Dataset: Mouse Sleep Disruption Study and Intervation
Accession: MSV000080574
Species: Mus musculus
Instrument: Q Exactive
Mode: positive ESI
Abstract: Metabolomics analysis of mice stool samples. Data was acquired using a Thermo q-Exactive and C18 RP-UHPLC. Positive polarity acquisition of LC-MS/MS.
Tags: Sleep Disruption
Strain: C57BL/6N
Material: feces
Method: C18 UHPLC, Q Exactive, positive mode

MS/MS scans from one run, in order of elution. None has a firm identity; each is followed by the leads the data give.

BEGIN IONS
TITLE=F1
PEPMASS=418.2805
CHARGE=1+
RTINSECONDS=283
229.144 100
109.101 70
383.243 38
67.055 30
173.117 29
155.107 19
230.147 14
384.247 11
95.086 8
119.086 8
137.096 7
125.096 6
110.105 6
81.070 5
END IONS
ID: Mass differences fit H2O + NH3 to 383.243. Tentative composition C21H40NO7+.

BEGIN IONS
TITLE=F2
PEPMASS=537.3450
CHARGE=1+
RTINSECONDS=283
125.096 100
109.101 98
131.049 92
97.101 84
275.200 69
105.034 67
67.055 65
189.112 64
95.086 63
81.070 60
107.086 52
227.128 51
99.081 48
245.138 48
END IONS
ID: Low-mass fragments fit 109.101 C8H13+, 107.086 C8H11+, 99.081 C6H11O+, 97.101 C7H13+, 95.086 C7H11+, 81.070 C6H9+, 67.055 C5H7+. Tentative formulas, best first: C29H50N2O5P+, score 0.13. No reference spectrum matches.

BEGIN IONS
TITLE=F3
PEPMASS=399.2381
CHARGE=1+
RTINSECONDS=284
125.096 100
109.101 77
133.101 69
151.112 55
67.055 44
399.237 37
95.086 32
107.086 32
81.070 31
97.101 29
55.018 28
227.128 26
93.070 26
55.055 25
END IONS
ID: Tentative formulas, best first: C21H35O7+, score 0.74. If C21H35O7+: main product ions: 151.112 C10H15O+, 133.101 C10H13+, 125.096 C8H13O+, 109.101 C8H13+. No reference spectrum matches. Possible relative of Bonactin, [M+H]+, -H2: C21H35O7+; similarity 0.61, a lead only.

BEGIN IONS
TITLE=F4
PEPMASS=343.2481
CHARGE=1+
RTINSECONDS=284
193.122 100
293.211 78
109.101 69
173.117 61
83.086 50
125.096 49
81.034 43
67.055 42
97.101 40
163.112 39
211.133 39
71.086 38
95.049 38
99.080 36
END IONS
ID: Main product ions: 293.211 C18H29O3+, 173.117 C9H17O3+, 125.096 C8H13O+, 109.101 C8H13+, 83.086 C6H11+, 81.034 C5H5O+. Composition C19H35O5+; not identified further. Class: Fatty Acyls.

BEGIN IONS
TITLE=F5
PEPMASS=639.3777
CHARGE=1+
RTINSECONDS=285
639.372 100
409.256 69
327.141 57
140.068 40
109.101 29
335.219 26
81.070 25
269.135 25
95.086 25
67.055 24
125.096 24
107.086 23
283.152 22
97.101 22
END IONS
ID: Low-mass fragments fit 125.096 C8H13O+, 109.101 C8H13+, 107.086 C8H11+, 97.101 C7H13+, 95.086 C7H11+, 81.070 C6H9+, 67.055 C5H7+. No formula scored well. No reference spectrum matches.

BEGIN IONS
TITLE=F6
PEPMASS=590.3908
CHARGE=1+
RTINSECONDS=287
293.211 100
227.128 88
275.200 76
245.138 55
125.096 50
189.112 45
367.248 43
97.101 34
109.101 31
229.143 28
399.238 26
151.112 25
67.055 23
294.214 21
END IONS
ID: Low-mass fragments fit 109.101 C8H13+, 97.101 C7H13+, 67.055 C5H7+. Tentative formulas, best first: C30H56NO10+, score 0.35. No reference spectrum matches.

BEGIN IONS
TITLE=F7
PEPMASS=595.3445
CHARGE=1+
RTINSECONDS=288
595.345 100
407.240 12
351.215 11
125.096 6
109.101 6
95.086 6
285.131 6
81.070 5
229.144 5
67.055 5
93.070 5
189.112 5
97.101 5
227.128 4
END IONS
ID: Low-mass fragments fit 109.101 C8H13+, 97.101 C7H13+, 95.086 C7H11+, 93.070 C7H9+, 81.070 C6H9+, 67.055 C5H7+. Tentative formulas, best first: C30H52NaO10+, score 0.19. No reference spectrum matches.

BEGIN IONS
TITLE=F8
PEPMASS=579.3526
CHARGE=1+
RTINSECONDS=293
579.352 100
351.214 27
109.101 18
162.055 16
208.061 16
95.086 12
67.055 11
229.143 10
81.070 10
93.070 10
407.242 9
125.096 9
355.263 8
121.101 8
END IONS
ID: Low-mass fragments fit 121.101 C9H13+, 109.101 C8H13+, 95.086 C7H11+, 93.070 C7H9+, 81.070 C6H9+, 67.055 C5H7+. No formula scored well. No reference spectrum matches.

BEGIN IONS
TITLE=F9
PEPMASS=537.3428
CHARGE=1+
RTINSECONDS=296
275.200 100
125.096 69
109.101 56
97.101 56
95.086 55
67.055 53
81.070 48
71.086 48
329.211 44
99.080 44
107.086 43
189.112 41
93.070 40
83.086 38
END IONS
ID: Tentative formulas, best first: C30H49O8+, score 0.90. If right, neutral C30H48O8, [M+H]+. If C30H49O8+: main product ions: 275.200 C18H27O2+, 125.096 C8H13O+, 109.101 C8H13+, 97.101 C7H13+. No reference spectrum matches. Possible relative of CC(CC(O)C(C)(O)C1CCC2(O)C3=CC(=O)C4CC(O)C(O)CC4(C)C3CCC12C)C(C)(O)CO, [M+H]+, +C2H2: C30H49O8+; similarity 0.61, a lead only.

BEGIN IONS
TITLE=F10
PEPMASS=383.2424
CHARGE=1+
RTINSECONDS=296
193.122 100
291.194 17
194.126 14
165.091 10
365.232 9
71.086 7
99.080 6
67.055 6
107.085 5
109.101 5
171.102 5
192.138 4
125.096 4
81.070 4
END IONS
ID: Likely formula C21H34O6 ([M+H]+, ion C21H35O6+).

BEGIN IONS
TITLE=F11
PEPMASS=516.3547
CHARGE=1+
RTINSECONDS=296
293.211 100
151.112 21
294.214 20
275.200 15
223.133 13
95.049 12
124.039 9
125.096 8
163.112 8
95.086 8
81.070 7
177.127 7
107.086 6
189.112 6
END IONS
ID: Assigned ions: 293.211 C18H29O3+, 275.200 C18H27O2+, 223.133 C13H19O3+, 151.112 C10H15O+. Tentative composition C27H50NO8+.

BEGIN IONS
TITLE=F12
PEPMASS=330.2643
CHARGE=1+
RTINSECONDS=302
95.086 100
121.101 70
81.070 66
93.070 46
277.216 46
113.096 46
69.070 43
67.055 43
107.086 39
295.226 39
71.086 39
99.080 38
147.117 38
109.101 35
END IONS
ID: Main product ions: 121.101 C9H13+, 95.086 C7H11+, 81.070 C6H9+. Tentatively CCCCCC1OC1CC1OC1CCCCCCCC(=O)O or a related isomer (C18H32O4, [M+NH4]+).
Candidates for C18H32O4 [M+NH4]+, with the chance of each: CCCCCC1OC1CC1OC1CCCCCCCC(=O)O 0.41; none of these 0.59

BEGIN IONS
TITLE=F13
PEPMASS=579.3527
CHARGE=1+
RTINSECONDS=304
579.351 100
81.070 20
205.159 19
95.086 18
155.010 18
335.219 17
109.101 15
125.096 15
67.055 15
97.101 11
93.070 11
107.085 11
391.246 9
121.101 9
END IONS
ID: Main product ions: 205.159 C14H21O+, 125.096 C8H13O+, 109.101 C8H13+, 95.086 C7H11+, 81.070 C6H9+, 67.055 C5H7+. Tentative composition C32H51O9+.

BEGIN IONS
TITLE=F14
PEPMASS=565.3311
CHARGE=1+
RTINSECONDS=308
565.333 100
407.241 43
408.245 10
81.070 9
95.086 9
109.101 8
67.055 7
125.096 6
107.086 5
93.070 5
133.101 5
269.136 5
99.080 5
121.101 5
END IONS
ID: Low-mass fragments fit 133.101 C10H13+, 121.101 C9H13+, 109.101 C8H13+, 107.086 C8H11+, 95.086 C7H11+, 93.070 C7H9+, 81.070 C6H9+, 67.055 C5H7+. No formula scored well. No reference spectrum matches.
